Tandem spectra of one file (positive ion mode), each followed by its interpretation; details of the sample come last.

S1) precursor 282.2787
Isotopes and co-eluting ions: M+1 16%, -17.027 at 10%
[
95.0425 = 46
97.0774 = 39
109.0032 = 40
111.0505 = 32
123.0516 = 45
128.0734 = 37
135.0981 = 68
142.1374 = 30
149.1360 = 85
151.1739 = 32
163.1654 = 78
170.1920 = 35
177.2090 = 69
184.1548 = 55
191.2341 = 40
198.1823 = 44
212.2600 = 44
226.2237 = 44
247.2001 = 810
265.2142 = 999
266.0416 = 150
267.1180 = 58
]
Best ion formula, uncertain: C18H36NO+. Some main peaks are unassigned, so the spectrum may be mixed. Eluted at 5962 s. Collision energy 35.

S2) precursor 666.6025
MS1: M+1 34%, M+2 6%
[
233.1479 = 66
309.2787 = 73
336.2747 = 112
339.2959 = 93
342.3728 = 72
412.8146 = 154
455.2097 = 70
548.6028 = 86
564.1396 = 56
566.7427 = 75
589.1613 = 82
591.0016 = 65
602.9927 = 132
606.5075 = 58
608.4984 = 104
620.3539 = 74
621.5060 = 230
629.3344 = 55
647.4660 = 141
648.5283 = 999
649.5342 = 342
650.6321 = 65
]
Best ion formula, uncertain: C41H80NO5+. Some main peaks are unassigned, so the spectrum may be mixed. Eluted at 5979 s. Collision energy 35.

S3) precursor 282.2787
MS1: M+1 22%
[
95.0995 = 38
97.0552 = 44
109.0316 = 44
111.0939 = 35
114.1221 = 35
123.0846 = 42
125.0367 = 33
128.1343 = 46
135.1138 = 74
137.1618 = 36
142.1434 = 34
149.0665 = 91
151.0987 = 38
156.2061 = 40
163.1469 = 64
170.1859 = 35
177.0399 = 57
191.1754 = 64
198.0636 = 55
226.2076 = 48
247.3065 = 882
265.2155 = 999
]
Best ion formula, uncertain: C18H36NO+. This scan alone may not settle the call. Some main peaks are unassigned, so the spectrum may be mixed. Eluted at 5985 s. Collision energy 35.

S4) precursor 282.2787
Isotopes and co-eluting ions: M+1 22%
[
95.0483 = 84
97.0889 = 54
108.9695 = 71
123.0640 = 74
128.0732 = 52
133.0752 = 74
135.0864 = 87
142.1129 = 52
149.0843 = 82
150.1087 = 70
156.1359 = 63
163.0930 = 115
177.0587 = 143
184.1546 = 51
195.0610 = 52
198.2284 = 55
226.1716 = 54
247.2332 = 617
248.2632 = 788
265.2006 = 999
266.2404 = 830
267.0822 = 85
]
Best ion formula, uncertain: C18H36NO+. This scan alone may not settle the call. Some main peaks are unassigned, so the spectrum may be mixed. Eluted at 5986 s. Collision energy 35.

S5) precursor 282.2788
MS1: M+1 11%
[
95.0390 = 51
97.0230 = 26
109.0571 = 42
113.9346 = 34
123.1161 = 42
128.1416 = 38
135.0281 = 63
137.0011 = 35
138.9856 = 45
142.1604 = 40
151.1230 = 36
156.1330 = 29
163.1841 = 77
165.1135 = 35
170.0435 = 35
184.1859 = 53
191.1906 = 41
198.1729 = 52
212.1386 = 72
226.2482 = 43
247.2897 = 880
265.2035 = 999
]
Best ion formula, uncertain: C18H36NO+. This scan alone may not settle the call. Some main peaks are unassigned, so the spectrum may be mixed. Eluted at 5987 s. Collision energy 35.

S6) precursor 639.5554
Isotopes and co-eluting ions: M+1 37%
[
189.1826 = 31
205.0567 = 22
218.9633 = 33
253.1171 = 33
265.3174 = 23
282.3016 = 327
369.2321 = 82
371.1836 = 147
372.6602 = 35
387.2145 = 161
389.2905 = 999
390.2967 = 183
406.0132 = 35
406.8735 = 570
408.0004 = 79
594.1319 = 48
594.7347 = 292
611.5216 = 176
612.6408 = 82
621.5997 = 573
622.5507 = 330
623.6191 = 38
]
Best ion formula, uncertain: C39H75O6+. Some main peaks are unassigned, so the spectrum may be mixed. Eluted at 5995 s. Collision energy 35.

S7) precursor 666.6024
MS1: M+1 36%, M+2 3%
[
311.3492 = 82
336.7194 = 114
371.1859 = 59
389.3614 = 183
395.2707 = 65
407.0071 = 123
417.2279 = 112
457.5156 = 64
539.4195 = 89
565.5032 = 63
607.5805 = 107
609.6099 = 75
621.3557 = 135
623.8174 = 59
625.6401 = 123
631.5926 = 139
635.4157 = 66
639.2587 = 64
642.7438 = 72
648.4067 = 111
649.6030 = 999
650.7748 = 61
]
Tentatively the lipid Cer 41:2;O4 (C41H79NO5, [M+H]+). Eluted at 6000 s. Collision energy 35.
Fragment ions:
  631.5926 C41H77NO3+•
  389.3614 C23H49O4+

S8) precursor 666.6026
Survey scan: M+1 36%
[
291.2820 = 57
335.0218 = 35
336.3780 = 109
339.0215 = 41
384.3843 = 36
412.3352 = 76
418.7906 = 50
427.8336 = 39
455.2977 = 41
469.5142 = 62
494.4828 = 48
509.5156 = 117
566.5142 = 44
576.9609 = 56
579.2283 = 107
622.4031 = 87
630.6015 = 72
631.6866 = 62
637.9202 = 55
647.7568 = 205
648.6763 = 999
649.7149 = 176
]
Likely inorganic or metal-containing ion. Eluted at 6004 s. Collision energy 35.

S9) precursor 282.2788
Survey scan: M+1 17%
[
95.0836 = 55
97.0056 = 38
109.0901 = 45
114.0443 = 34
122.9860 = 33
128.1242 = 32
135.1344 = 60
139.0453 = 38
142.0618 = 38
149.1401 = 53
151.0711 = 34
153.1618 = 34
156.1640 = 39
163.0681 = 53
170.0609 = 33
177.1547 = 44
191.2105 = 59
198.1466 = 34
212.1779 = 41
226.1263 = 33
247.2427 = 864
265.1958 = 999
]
Best ion formula, uncertain: C18H36NO+. Some main peaks are unassigned, so the spectrum may be mixed. Eluted at 6010 s. Collision energy 35.

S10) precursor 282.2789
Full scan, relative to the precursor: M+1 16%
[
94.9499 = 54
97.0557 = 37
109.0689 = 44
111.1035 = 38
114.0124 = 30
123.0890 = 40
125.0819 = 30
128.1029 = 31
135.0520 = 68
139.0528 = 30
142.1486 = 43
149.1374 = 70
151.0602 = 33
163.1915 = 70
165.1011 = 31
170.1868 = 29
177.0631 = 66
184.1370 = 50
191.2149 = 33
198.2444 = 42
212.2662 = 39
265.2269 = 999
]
Best ion formula, uncertain: C18H36NO+. This scan alone may not settle the call. Some main peaks are unassigned, so the spectrum may be mixed. Eluted at 6012 s. Collision energy 35.

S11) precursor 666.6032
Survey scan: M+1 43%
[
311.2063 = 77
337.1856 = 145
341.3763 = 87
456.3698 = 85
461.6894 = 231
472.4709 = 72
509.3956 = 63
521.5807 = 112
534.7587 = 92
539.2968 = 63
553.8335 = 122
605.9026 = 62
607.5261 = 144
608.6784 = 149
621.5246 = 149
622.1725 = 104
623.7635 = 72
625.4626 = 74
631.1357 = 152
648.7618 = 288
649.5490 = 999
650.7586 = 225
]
Best ion formula, uncertain: C41H80NO5+. Some main peaks are unassigned, so the spectrum may be mixed. Eluted at 6029 s. Collision energy 35.

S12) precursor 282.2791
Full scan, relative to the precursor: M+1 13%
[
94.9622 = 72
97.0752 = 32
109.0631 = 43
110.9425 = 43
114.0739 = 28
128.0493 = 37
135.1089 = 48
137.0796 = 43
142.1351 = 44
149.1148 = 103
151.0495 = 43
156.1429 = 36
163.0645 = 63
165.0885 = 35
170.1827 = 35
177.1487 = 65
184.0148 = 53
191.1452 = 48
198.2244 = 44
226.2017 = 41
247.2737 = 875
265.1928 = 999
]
Best ion formula, uncertain: C18H36NO+. Some main peaks are unassigned, so the spectrum may be mixed. Eluted at 6035 s. Collision energy 35.

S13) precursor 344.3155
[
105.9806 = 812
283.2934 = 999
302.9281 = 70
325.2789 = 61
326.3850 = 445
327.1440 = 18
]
Ion formula C20H42NO3+; adduct and structure open. Some main peaks are unassigned, so the spectrum may be mixed. Eluted at 6035 s. Collision energy 35.

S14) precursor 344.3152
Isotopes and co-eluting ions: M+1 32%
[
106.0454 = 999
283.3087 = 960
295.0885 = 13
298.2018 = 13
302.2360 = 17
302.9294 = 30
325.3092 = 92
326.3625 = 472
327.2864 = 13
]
Best ion formula, uncertain: C20H42NO3+. Some main peaks are unassigned, so the spectrum may be mixed. Eluted at 6036 s. Collision energy 35.

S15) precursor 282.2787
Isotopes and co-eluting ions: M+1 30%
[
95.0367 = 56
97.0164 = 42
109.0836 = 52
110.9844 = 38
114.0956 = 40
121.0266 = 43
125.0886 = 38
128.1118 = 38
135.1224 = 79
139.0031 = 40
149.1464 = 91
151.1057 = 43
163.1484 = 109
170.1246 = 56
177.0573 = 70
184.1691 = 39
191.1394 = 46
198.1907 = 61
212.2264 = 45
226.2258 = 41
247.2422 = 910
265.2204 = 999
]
Precursor loses H2O + NH3 to 247.2422. Formula: undetermined. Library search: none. Eluted at 6036 s. Collision energy 35.

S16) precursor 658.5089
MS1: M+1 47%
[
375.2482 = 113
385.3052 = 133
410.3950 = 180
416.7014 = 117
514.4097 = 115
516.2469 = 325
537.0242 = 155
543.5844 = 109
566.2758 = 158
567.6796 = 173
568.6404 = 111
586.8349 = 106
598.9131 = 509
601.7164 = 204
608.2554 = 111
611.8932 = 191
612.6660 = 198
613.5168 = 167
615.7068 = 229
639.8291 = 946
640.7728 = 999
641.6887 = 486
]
Likely inorganic or metal-containing ion. Eluted at 6039 s. Collision energy 35.

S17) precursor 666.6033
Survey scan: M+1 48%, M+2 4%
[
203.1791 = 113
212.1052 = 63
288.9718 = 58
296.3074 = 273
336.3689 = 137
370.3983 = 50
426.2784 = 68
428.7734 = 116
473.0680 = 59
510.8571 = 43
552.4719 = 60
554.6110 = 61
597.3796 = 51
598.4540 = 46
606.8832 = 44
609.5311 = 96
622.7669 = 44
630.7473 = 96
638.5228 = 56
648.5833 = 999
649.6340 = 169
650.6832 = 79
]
Best ion formula, uncertain: C41H80NO5+. Eluted at 6056 s. Collision energy 35.

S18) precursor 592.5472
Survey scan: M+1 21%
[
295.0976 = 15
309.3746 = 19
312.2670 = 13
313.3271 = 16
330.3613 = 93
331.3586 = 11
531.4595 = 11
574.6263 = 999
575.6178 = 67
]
Likely inorganic or metal-containing ion. This scan alone may not settle the call. Eluted at 6071 s. Collision energy 35.

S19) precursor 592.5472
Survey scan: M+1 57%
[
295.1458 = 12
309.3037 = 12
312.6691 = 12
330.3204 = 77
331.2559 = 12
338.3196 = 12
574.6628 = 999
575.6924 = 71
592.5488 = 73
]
Likely inorganic or metal-containing ion. This scan alone may not settle the call. Eluted at 6073 s. Collision energy 35.

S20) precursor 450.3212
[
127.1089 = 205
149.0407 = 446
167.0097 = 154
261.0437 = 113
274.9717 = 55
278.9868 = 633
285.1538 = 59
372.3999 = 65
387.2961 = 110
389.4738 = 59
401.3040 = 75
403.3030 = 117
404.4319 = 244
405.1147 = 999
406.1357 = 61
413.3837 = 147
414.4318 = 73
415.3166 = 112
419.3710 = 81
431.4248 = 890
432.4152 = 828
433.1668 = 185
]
Best ion formula, uncertain: C26H44NO5+. Some main peaks are unassigned, so the spectrum may be mixed. The spectrum may be mixed. Eluted at 6079 s. Collision energy 35.

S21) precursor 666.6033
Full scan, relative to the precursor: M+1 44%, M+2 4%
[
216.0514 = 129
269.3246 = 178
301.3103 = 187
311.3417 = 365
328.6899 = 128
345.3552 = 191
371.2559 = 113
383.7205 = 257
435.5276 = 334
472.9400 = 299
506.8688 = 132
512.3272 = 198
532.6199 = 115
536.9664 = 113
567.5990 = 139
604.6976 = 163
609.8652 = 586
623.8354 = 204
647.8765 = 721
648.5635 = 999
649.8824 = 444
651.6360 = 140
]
Likely inorganic or metal-containing ion. Eluted at 6082 s. Collision energy 35.

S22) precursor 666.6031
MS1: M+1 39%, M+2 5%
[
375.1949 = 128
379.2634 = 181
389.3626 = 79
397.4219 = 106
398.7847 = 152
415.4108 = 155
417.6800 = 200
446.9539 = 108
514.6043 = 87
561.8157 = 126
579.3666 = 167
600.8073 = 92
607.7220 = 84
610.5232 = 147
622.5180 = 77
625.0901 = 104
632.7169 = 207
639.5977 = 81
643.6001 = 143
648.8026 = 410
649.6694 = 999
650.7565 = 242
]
Likely inorganic or metal-containing ion. Eluted at 6102 s. Collision energy 35.

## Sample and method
Acquired on: LTQ-FT (Thermo Fisher Scientific)
This injection: blank injection
Project: LC-MS analysis of parsley
